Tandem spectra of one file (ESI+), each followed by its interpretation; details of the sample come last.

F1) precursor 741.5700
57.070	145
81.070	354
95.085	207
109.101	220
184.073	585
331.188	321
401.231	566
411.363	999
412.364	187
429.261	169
By mass alone: 109.101 C8H13+, 95.085 C7H11+, 81.070 C6H9+, 57.070 C4H9+. Eluted at 7.4 min.

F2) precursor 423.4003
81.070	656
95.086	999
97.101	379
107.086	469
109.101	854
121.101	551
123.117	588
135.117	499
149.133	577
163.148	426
Tentative composition C31H51+. This scan alone may not settle the call. Estimated probability 0.89. Eluted at 7.4 min.
Fragment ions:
  m/z 81.070 C6H9+
  m/z 95.086 C7H11+
  m/z 97.101 C7H13+
  m/z 107.086 C8H11+
  m/z 109.101 C8H13+
  m/z 123.117 C9H15+
  m/z 135.117 C10H15+
  m/z 149.133 C11H17+
  m/z 163.148 C12H19+

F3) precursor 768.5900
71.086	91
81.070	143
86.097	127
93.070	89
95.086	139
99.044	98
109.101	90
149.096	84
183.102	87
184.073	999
Tentative composition C44H83NO7P+. Likely class: Glycerophospholipids. Estimated probability 0.75. Eluted at 7.1 min.
Fragment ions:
  m/z 71.086 C5H11+
  m/z 81.070 C6H9+
  m/z 86.097 C5H12N+
  m/z 93.070 C7H9+
  m/z 95.086 C7H11+
  m/z 99.044 C5H7O2+
  m/z 109.101 C8H13+
  m/z 149.096 C10H13O+
  m/z 183.102 C10H15O3+
  m/z 184.073 C5H15NO4P+

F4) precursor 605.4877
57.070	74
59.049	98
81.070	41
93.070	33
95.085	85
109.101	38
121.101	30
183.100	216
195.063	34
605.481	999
By mass alone: 109.101 C8H13+, 95.085 C7H11+, 93.070 C7H9+, 81.070 C6H9+, 59.049 C3H7O+, 57.070 C4H9+. Eluted at 7.5 min.

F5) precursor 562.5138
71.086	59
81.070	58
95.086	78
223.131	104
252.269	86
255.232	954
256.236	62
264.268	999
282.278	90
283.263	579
By mass alone: 95.086 C7H11+, 81.070 C6H9+, 71.086 C5H11+. Eluted at 7.1 min.

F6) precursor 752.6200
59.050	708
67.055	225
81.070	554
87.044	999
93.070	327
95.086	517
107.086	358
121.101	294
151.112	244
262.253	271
By mass alone: 107.086 C8H11+, 95.086 C7H11+, 93.070 C7H9+, 87.044 C4H7O2+, 81.070 C6H9+, 67.055 C5H7+, 59.050 C3H7O+. Candidate ion formulas, none certain: C48H82NO5+ 0.17. Eluted at 7.6 min.

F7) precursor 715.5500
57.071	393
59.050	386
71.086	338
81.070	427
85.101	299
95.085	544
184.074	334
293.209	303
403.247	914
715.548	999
By mass alone: 95.085 C7H11+, 85.101 C6H13+, 81.070 C6H9+, 71.086 C5H11+, 59.050 C3H7O+, 57.071 C4H9+. Eluted at 7.3 min.

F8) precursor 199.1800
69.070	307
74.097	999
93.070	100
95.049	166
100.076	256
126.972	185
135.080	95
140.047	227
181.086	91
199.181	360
Tentative composition C11H23N2O+. Estimated probability 0.59. Eluted at 8.7 min.
Fragment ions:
  m/z 69.070 C5H9+
  m/z 74.097 C4H12N+
  m/z 93.070 C7H9+
  m/z 95.049 C6H7O+
  m/z 100.076 C5H10NO+ (loss of C6H13N)
  m/z 199.181 C11H23N2O+ (precursor)

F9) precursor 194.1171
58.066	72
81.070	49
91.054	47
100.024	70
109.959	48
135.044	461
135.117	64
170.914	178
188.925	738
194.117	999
The ion is C11H16NO2+. Eluted at 9.0 min.

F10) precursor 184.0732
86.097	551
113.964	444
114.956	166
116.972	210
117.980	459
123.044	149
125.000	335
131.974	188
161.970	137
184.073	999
The ion is C5H15NO4P+. May be an in-source fragment. Eluted at 8.6 min.

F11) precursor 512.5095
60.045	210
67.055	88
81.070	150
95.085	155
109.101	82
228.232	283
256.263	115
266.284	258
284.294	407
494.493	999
By mass alone: 109.101 C8H13+, 95.085 C7H11+, 81.070 C6H9+, 67.055 C5H7+, 60.045 C2H6NO+. Eluted at 7.3 min.

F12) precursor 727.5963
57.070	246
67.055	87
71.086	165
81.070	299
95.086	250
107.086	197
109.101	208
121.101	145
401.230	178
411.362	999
By mass alone: 109.101 C8H13+, 107.086 C8H11+, 95.086 C7H11+, 81.070 C6H9+, 71.086 C5H11+, 67.055 C5H7+, 57.070 C4H9+. Candidate ion formulas, none certain: C45H79N2O5+ 0.09. Eluted at 7.6 min.

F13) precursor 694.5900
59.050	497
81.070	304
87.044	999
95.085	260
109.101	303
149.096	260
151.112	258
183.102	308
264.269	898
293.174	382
By mass alone: 109.101 C8H13+, 95.085 C7H11+, 87.044 C4H7O2+, 81.070 C6H9+, 59.050 C3H7O+. Eluted at 7.6 min.

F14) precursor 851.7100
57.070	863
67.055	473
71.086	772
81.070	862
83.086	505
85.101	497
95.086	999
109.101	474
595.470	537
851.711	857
Tentative composition C53H96NaO6+. Eluted at 7.4 min.
Fragment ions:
  m/z 57.070 C4H9+
  m/z 67.055 C5H7+
  m/z 71.086 C5H11+
  m/z 81.070 C6H9+
  m/z 83.086 C6H11+
  m/z 85.101 C6H13+
  m/z 95.086 C7H11+
  m/z 109.101 C8H13+
  m/z 595.470 C37H64NaO4+
  m/z 851.711 C53H96NaO6+ (precursor)

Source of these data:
Organism or sample type: Homo sapiens
Acquired on: Q Exactive
Preparation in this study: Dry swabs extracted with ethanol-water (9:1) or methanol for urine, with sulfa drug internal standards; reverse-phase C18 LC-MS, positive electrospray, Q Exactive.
Sample metadata: extract: ethanol-water (9:1); clinical group: healthy; material: nasal cavity; method: C18 positive ESI, Q Exactive
Study: Amerindians UrbanizationGradient
